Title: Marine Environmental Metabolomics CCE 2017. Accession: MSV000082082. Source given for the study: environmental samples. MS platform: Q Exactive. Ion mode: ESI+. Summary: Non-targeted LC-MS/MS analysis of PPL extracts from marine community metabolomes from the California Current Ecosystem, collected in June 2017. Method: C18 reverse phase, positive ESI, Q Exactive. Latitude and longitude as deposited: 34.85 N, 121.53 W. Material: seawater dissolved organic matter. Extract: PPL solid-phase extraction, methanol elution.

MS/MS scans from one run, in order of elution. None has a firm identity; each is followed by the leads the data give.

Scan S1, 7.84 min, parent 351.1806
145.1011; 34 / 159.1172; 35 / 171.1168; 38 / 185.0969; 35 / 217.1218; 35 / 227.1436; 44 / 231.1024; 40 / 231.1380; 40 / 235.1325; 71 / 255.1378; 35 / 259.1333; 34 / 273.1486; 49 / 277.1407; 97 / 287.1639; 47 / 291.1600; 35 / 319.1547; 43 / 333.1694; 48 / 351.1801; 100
Fragments with one fitting formula: 171.1168 C13H15+, 159.1172 C12H15+. Formula: undetermined. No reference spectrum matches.

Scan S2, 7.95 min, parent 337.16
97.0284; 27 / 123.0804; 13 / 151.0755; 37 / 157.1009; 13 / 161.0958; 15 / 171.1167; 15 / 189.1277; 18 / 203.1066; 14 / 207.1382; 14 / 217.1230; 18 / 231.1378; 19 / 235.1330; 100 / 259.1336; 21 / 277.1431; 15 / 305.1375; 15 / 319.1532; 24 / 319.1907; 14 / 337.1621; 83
Reads as calcium adduct ion (CaC13H31NO4S+).

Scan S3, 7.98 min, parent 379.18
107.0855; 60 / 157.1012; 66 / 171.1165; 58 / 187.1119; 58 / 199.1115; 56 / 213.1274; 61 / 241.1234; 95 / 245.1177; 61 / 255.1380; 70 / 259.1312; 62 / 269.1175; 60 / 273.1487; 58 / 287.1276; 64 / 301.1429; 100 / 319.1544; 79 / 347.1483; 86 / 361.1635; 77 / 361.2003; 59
Reads as calcium adduct ion (CaC16H34NO4Cl+).

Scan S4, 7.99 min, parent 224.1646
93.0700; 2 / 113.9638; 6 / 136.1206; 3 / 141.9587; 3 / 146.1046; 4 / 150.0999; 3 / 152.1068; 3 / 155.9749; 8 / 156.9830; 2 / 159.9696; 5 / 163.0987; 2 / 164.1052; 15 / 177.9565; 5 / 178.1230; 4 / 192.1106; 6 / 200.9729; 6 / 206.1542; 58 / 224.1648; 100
Formula: undetermined. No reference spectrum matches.

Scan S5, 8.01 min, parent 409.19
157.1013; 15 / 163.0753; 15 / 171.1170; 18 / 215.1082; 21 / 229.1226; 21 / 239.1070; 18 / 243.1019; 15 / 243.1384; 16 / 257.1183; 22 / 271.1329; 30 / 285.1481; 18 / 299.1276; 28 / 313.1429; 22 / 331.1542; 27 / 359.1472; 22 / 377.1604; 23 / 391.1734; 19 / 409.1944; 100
Reads as calcium adduct ion (CaC17H36NO5Cl+).

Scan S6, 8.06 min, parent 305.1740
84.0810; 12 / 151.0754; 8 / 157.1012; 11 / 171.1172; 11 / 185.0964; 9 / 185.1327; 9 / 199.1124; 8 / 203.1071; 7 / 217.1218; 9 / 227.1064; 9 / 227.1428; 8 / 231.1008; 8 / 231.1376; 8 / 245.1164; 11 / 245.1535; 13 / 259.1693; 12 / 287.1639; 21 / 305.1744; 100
Fragments with one fitting formula: 171.1172 C13H15+, 84.0810 C5H10N+. Formula: undetermined. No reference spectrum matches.

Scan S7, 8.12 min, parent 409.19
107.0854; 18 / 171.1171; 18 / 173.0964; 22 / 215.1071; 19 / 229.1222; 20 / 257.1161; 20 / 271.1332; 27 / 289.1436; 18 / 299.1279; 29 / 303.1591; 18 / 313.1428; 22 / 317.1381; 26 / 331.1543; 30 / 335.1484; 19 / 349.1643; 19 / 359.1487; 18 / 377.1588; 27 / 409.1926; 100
Reads as calcium adduct ion (CaC17H36NO5Cl+).

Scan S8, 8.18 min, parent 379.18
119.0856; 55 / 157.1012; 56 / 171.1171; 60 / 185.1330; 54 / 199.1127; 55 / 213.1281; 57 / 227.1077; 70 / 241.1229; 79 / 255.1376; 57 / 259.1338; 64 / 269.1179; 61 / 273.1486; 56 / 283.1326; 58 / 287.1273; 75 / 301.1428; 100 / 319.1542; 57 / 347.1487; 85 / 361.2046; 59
Reads as calcium adduct ion (CaC16H34NO4Cl+).

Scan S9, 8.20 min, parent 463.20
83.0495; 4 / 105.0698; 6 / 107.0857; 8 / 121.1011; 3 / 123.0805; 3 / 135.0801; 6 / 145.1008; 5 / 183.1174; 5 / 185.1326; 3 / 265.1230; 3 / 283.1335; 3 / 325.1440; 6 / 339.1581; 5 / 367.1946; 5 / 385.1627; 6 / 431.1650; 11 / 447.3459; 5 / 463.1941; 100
Fragments with one fitting formula: 123.0805 C8H11O+, 121.1011 C9H13+, 107.0857 C8H11+, 105.0698 C8H9+, 83.0495 C5H7O+. Formula: undetermined. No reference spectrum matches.

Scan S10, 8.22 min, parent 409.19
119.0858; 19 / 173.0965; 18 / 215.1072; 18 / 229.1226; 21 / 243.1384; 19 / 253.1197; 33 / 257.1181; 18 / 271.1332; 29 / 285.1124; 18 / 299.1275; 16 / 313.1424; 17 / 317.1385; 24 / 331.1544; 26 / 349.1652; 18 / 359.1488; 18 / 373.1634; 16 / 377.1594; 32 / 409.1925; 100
Reads as calcium adduct ion (CaC17H36NO5Cl+).

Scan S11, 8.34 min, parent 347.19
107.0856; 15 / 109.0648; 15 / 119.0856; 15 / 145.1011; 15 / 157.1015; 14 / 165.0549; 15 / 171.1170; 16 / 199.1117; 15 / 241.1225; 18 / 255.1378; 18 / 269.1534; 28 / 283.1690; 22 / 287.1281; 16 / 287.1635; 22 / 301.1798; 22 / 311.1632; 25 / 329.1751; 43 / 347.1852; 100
Reads as calcium adduct ion (CaC16H34NO2Cl+).

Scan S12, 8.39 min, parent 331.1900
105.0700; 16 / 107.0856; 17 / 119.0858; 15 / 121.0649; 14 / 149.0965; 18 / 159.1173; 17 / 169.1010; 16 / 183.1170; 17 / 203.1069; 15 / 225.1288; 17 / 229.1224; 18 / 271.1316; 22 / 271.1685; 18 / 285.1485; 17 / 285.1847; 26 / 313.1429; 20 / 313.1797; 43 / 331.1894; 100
Fragments with one fitting formula: 169.1010 C13H13+, 159.1173 C12H15+, 149.0965 C10H13O+, 121.0649 C8H9O+, 119.0858 C9H11+, 107.0856 C8H11+, 105.0700 C8H9+. Formula: undetermined. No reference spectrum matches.

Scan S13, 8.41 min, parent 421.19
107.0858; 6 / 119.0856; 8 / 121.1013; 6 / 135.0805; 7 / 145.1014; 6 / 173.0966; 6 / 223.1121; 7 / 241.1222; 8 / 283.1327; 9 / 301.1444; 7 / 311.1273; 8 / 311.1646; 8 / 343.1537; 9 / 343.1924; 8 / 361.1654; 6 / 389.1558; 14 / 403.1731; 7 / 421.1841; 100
Fragments with one fitting formula: 135.0805 C9H11O+, 121.1013 C9H13+, 119.0856 C9H11+, 107.0858 C8H11+. Formula: undetermined. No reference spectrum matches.

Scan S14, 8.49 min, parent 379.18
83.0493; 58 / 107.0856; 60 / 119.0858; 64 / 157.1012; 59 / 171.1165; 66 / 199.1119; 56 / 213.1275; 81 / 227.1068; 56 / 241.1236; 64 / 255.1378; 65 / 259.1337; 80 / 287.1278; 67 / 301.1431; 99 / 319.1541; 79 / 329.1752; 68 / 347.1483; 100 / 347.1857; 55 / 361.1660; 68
Reads as calcium adduct ion (CaC16H34NO4Cl+).

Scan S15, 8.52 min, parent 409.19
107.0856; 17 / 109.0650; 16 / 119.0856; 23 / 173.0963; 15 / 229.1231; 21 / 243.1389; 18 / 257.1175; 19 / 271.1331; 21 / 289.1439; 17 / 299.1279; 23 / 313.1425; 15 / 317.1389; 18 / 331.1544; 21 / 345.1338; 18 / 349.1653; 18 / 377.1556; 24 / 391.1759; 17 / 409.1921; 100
Reads as calcium adduct ion (CaC17H36NO5Cl+).

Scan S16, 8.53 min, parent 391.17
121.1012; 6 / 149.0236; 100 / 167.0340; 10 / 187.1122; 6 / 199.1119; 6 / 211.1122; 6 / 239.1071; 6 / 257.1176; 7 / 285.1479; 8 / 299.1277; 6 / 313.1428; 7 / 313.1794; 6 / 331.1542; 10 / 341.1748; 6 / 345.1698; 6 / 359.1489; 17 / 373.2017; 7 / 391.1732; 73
Fragments with one fitting formula: 121.1012 C9H13+. Formula: undetermined. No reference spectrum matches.

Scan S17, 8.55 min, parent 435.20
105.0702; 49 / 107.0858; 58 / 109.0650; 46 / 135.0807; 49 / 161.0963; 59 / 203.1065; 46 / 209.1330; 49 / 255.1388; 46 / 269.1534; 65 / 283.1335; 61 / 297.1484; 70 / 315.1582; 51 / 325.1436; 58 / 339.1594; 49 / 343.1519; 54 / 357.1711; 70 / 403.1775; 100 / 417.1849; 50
Fragments with one fitting formula: 135.0807 C9H11O+, 109.0650 C7H9O+, 107.0858 C8H11+, 105.0702 C8H9+. Formula: undetermined. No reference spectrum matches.

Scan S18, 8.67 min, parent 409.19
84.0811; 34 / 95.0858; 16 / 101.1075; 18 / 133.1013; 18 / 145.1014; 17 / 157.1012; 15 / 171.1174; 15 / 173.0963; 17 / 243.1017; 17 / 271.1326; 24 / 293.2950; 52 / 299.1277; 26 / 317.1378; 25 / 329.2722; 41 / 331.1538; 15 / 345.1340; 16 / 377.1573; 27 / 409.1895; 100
Fragments with one fitting formula: 171.1174 C13H15+, 133.1013 C10H13+, 101.1075 C5H13N2+, 95.0858 C7H11+, 84.0811 C5H10N+. Formula: undetermined. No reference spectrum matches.

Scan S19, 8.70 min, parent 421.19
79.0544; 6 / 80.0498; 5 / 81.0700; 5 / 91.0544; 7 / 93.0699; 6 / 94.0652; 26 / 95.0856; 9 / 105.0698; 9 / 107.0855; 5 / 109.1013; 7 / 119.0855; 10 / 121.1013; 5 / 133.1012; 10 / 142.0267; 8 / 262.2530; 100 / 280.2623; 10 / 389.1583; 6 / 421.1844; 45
Fragments with one fitting formula: 133.1012 C10H13+, 121.1013 C9H13+, 119.0855 C9H11+, 109.1013 C8H13+, 107.0855 C8H11+, 105.0698 C8H9+, 95.0856 C7H11+, 94.0652 C6H8N+, 93.0699 C7H9+, 91.0544 C7H7+, 81.0700 C6H9+, 80.0498 C5H6N+, 79.0544 C6H7+. Formula: undetermined. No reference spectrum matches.

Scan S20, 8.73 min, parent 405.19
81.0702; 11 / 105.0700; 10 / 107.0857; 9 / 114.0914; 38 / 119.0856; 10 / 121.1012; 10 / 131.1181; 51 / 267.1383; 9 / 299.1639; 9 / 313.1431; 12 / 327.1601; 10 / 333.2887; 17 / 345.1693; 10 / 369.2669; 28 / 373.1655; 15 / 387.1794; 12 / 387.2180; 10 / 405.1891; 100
Fragments with one fitting formula: 131.1181 C6H15N2O+, 121.1012 C9H13+, 119.0856 C9H11+, 114.0914 C6H12NO+, 107.0857 C8H11+, 105.0700 C8H9+, 81.0702 C6H9+. Formula: undetermined. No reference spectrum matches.

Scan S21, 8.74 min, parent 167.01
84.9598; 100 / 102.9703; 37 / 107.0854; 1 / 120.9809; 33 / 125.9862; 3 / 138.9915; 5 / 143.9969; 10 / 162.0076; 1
Reads as calcium adduct ion (CaC3H8N2O2Na+).

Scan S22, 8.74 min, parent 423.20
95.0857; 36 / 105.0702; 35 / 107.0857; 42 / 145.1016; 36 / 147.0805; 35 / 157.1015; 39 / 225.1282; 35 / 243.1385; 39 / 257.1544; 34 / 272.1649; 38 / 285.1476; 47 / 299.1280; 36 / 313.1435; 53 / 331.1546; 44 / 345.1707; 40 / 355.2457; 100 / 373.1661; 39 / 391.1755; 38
Fragments with one fitting formula: 107.0857 C8H11+, 105.0702 C8H9+, 95.0857 C7H11+. Formula: undetermined. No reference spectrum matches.

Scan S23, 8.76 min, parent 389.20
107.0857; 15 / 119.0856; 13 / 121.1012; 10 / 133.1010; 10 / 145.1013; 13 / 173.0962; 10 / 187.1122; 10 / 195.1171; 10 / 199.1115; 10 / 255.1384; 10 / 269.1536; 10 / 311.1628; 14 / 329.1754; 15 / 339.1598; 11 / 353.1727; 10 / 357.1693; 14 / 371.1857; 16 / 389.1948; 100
Reads as calcium adduct ion (CaC18H36NO3Cl+).

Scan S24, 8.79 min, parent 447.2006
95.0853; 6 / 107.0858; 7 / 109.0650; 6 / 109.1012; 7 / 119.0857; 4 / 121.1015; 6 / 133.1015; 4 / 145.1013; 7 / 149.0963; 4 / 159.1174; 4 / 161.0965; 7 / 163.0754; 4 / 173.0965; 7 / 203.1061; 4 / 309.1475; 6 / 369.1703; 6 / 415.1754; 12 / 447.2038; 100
Fragments with one fitting formula: 159.1174 C12H15+, 149.0963 C10H13O+, 133.1015 C10H13+, 121.1015 C9H13+, 119.0857 C9H11+, 109.1012 C8H13+, 109.0650 C7H9O+, 107.0858 C8H11+, 95.0853 C7H11+. Formula: undetermined. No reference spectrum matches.

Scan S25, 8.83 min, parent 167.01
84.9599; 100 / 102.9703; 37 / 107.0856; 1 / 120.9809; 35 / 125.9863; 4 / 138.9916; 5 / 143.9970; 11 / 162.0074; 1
Reads as calcium adduct ion (CaC3H8N2O2Na+).
